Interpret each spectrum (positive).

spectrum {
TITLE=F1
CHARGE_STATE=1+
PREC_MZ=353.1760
{105.047, 5}[C5H10Cl+]  {122.073, 16}[C5H13ClN+]  {204.115, 69}[C10H19ClNO+]  {232.110, 100}[C11H19ClNO2+]
{353.176, 21}[C16H31Cl2N2O2+ (precursor)]
}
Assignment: C16H31Cl2N2O2+; most likely C16H30Cl2N2O2 as [M+H]+. No structure assigned. (p = 0.87). RT = 8.0 min.
Candidates for C16H30Cl2N2O2 [M+H]+, with the chance of each: O=C(CCCCC(=O)NCCCCCCl)NCCCCCCl (in silico): 0.14 | none of these: 0.86

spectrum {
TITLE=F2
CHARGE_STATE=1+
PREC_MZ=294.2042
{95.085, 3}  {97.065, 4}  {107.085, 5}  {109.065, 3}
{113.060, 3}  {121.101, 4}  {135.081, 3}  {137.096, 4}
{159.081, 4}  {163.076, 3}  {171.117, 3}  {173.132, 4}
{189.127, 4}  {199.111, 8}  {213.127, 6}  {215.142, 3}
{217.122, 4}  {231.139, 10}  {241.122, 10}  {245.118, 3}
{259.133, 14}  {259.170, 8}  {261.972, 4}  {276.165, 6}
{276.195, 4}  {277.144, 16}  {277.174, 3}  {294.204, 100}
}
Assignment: Composition C15H29NNaO3+; not identified further. Another ion of the same compound would help confirm this. RT = 8.0 min

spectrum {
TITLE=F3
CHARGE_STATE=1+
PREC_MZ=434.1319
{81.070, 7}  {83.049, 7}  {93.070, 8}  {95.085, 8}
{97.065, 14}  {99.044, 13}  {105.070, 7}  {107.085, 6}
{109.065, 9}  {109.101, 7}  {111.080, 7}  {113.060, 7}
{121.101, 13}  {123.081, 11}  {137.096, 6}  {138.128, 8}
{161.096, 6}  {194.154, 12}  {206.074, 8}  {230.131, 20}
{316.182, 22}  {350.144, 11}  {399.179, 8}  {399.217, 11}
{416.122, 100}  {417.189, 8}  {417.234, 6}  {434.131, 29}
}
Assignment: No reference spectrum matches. No formula scored well. Precursor loses H2O to 416.122. Low-mass fragments fit 138.128 C9H16N+, 137.096 C9H13O+, 121.101 C9H13+, 113.060 C6H9O2+, 111.080 C7H11O+, 109.101 C8H13+, 109.065 C7H9O+, 107.085 C8H11+, 105.070 C8H9+, 99.044 C5H7O2+, 97.065 C6H9O+, 95.085 C7H11+, 93.070 C7H9+, 83.049 C5H7O+, 81.070 C6H9+. RT = 8.1 min

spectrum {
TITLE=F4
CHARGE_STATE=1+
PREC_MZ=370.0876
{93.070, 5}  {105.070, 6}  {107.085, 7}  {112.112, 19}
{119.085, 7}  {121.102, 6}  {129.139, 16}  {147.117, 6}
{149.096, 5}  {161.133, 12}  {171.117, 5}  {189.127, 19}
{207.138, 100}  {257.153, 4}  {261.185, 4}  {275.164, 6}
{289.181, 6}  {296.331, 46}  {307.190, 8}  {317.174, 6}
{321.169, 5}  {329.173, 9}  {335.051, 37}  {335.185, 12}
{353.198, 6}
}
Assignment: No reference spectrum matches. No formula scored well. Precursor loses H2O + NH3 to 335.051. Low-mass fragments fit 161.133 C12H17+, 149.096 C10H13O+, 147.117 C11H15+, 129.139 C7H17N2+, 121.102 C9H13+, 119.085 C9H11+, 112.112 C7H14N+, 107.085 C8H11+, 105.070 C8H9+. RT = 8.2 min

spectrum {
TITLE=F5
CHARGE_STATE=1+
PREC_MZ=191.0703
{95.049, 5}[C6H7O+]  {105.034, 100}[C7H5O+]  {105.963, 5}  {131.086, 7}
{133.101, 5}  {135.080, 5}[C9H11O+]  {140.030, 4}  {145.101, 18}
{163.112, 5}  {173.096, 16}  {191.069, 5}[C11H11O3+ (precursor)]
}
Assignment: Ion formula probably C11H11O3+. (p = 0.72). RT = 8.2 min

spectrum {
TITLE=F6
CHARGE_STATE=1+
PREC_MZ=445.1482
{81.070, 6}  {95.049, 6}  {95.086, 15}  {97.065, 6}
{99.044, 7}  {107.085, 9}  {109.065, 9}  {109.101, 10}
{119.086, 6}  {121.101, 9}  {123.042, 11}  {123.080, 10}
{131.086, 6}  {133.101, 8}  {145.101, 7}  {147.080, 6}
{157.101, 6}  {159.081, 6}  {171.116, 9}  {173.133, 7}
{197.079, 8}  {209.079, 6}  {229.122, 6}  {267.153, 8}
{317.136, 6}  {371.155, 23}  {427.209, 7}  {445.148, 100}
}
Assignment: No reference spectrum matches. No formula scored well. Low-mass fragments fit 157.101 C12H13+, 145.101 C11H13+, 133.101 C10H13+, 131.086 C10H11+, 121.101 C9H13+, 119.086 C9H11+, 109.101 C8H13+, 109.065 C7H9O+, 107.085 C8H11+, 99.044 C5H7O2+, 97.065 C6H9O+, 95.086 C7H11+, 95.049 C6H7O+, 81.070 C6H9+. RT = 8.4 min

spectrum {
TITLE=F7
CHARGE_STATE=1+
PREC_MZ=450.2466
{79.054, 4}[C6H7+]  {83.049, 4}[C5H7O+]  {85.065, 5}[C5H9O+]  {93.070, 4}[C7H9+]
{95.049, 4}[C6H7O+]  {95.085, 4}[C7H11+]  {97.065, 17}[C6H9O+]  {99.044, 11}[C5H7O2+]
{101.060, 6}[C5H9O2+]  {105.070, 4}[C8H9+]  {107.085, 5}[C8H11+]  {109.065, 6}[C7H9O+]
{111.080, 5}[C7H11O+]  {113.060, 7}[C6H9O2+]  {115.076, 5}[C6H11O2+]  {121.101, 5}[C9H13+]
{123.080, 9}  {125.060, 4}[C7H9O2+]  {133.102, 4}[C10H13+]  {135.080, 4}[C9H11O+]
{139.076, 4}[C8H11O2+]  {173.096, 4}[C12H13O+]  {187.112, 5}[C13H15O+]  {369.206, 5}
{387.218, 4}  {415.211, 8}  {433.224, 6}  {450.247, 100}[C22H37NNaO7+ (precursor)]
}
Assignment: C22H37NNaO7+; most likely C22H37NO7 as [M+Na]+. No structure assigned. Another ion of the same compound would help confirm this. (p = 0.76). RT = 8.5 min

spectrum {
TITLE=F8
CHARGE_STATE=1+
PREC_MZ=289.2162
{90.977, 66}  {93.070, 41}[C7H9+]  {95.086, 51}[C7H11+]  {99.080, 37}[C6H11O+]
{107.086, 37}[C8H11+]  {109.101, 34}[C8H13+]  {119.085, 38}[C9H11+]  {121.101, 33}[C9H13+]
{133.101, 40}[C10H13+]  {135.080, 45}[C9H11O+]  {145.101, 44}[C11H13+]  {151.076, 38}[C9H11O2+]
{157.101, 36}[C12H13+]  {159.117, 52}[C12H15+]  {161.132, 33}[C12H17+]  {171.117, 50}[C13H15+]
{173.133, 35}[C13H17+]  {183.117, 45}  {185.133, 58}[C14H17+]  {187.112, 37}[C13H15O+]
{197.132, 46}  {229.159, 41}[C16H21O+]  {243.138, 37}  {243.174, 46}[C17H23O+]
{271.133, 51}  {271.169, 100}  {271.205, 52}[C19H27O+]  {289.216, 84}[C19H29O2+ (precursor)]
}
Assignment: Composition C19H29O2+; not identified further. (p = 0.99). RT = 8.5 min

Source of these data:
Source given for the study: environmental samples
Acquired on: Q Exactive
Preparation in this study: Seawater filtered (0.2 um Sterivex), acidified to pH 2, extracted on PPL cartridges, eluted with methanol; analysed by UHPLC-Q Exactive orbitrap LC-MS/MS.
Sample: setting: dark incubation experiment; extract: PPL solid-phase extraction, methanol eluate; material: seawater dissolved organic matter extract
Study: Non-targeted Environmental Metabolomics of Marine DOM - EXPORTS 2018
